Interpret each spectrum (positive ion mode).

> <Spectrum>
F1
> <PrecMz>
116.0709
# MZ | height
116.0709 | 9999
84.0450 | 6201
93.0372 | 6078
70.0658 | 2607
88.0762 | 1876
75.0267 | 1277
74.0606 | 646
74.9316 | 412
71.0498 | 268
Likely formula C5H9NO2 ([M+H]+, ion C5H10NO2+). Confidence 0.87. tR 244 s.
Peak formulas, by exact mass: 70.0658 C4H8N+ (CH2O2 lost) | 71.0498 C4H7O+ (CH3NO lost) | 74.0606 C3H8NO+ (C2H2O lost) | 84.0450 C4H6NO+ (CH4O lost) | 88.0762 C4H10NO+ (CO lost) | 116.0709 C5H10NO2+ precursor

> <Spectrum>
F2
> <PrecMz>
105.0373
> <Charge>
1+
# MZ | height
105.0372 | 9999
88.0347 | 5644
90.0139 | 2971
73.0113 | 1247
Likely formula C4H8OS ([M+H]+, ion C4H9OS+). Confidence 0.88. tR 254 s.
Peak formulas, by exact mass: 73.0113 C3H5S+ (CH4O lost) | 105.0372 C4H9OS+ precursor

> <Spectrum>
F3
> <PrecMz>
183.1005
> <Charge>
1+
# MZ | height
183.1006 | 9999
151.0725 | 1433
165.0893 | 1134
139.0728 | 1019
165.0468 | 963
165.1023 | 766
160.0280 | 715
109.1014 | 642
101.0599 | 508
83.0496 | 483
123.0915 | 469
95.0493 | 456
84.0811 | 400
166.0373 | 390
Neutral losses: H2O to 165.0893, C2H2O3 to 109.1014. By mass alone: 123.0915 C7H11N2+, 109.1014 C8H13+, 101.0599 C5H9O2+, 95.0493 C6H7O+, 83.0496 C5H7O+. No formula scored well. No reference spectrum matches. tR 258 s.

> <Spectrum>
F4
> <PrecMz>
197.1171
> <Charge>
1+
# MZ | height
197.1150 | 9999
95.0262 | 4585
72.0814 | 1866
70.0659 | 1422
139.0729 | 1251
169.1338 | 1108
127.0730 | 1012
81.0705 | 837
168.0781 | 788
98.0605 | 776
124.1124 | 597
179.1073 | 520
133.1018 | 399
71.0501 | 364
Neutral losses: H2O to 179.1073. By mass alone: 133.1018 C10H13+, 124.1124 C8H14N+, 81.0705 C6H9+, 72.0814 C4H10N+. No formula scored well. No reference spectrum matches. tR 261 s.

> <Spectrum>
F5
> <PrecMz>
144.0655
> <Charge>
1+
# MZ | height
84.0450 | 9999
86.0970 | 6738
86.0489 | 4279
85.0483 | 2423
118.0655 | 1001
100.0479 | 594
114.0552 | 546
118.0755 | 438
Composition C6H10NO3+; not identified further. Much of the strong signal is not assigned to this ion. tR 263 s.

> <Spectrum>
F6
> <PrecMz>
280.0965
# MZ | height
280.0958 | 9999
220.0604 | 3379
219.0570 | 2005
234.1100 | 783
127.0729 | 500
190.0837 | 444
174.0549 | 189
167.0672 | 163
Reads as calcium adduct ion (CaC11H18N3O3+). Confidence 0.67. tR 263 s.

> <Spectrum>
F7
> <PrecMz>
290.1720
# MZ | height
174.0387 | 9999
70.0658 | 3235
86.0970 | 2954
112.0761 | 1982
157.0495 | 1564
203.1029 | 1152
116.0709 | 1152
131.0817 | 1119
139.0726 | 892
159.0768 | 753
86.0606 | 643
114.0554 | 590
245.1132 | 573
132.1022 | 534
By mass alone: 159.0768 C6H11N2O3+, 132.1022 C6H14NO2+, 131.0817 C5H11N2O2+, 116.0709 C5H10NO2+, 114.0554 C5H8NO2+, 112.0761 C6H10NO+, 86.0970 C5H12N+, 86.0606 C4H8NO+, 70.0658 C4H8N+. No formula scored well. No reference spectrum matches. tR 268 s.

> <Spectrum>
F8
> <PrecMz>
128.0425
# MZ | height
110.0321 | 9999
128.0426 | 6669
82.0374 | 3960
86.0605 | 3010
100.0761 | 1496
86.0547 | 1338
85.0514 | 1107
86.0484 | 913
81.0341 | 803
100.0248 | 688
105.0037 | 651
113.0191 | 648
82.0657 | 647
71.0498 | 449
Ion formula probably C6H7O3+. The selected precursor is its M+1 isotope peak. tR 270 s.

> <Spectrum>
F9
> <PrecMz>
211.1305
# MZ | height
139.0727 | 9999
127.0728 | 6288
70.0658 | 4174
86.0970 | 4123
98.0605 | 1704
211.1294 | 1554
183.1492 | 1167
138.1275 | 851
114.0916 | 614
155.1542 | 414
By mass alone: 138.1275 C9H16N+, 86.0970 C5H12N+. No formula scored well. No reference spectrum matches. tR 272 s.

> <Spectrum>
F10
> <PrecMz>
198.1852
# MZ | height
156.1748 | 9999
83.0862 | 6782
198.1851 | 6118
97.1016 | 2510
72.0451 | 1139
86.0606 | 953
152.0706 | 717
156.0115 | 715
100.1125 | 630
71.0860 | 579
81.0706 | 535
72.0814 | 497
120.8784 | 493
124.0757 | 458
Likely formula C12H23NO ([M+H]+, ion C12H24NO+). Confidence 0.85. tR 276 s.
Peak formulas, by exact mass: 71.0860 C5H11+ | 72.0451 C3H6NO+ | 72.0814 C4H10N+ | 81.0706 C6H9+ | 83.0862 C6H11+ | 86.0606 C4H8NO+ | 97.1016 C7H13+ | 100.1125 C6H14N+ (C6H10O lost) | 156.1748 C10H22N+ (C2H2O lost) | 198.1851 C12H24NO+ precursor

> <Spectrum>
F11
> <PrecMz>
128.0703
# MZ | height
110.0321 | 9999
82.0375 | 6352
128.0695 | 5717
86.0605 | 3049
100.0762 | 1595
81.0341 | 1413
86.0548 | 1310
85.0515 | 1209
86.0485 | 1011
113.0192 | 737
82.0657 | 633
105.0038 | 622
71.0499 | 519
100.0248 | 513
Neutral losses: CO to 100.0762, C2H2O to 86.0605. By mass alone: 100.0762 C5H10NO+, 86.0605 C4H8NO+, 82.0657 C5H8N+, 81.0341 C5H5O+, 71.0499 C4H7O+. No formula scored well. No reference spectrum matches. tR 277 s.

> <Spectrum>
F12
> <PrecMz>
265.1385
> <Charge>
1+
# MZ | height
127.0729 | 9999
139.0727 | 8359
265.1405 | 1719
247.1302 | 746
Tentatively Nc1nc(N)nc(NCNc2nc(N)nc(N)n2)n1 or a related isomer (C7H12N12, [M+H]+). Confidence 0.51. tR 277 s.
Ranked candidates for C7H12N12 [M+H]+: Nc1nc(N)nc(NCNc2nc(N)nc(N)n2)n1, p=0.42 | something else, p=0.58

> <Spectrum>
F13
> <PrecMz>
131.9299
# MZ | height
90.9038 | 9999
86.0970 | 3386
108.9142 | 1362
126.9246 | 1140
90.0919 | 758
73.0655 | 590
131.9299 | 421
Reads as inorganic or metal-containing ion. Confidence 0.80. tR 280 s.

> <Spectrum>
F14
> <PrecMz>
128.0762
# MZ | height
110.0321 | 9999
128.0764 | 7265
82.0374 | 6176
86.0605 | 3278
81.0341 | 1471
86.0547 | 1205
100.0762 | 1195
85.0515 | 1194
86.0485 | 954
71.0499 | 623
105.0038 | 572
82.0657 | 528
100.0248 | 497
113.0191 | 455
No formula scored well. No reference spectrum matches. tR 281 s.

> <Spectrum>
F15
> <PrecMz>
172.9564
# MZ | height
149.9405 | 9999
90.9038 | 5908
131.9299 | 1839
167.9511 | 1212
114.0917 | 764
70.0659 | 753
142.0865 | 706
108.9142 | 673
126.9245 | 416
Reads as inorganic or metal-containing ion. Confidence 0.80. tR 282 s.

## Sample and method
Organisms in the study include: Fungi, Bacteria, Eukaryota
Preparation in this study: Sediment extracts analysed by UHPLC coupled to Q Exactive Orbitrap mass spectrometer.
Material: ocean sediment
Method: UHPLC Q Exactive Orbitrap
Study: Ocean Sediments
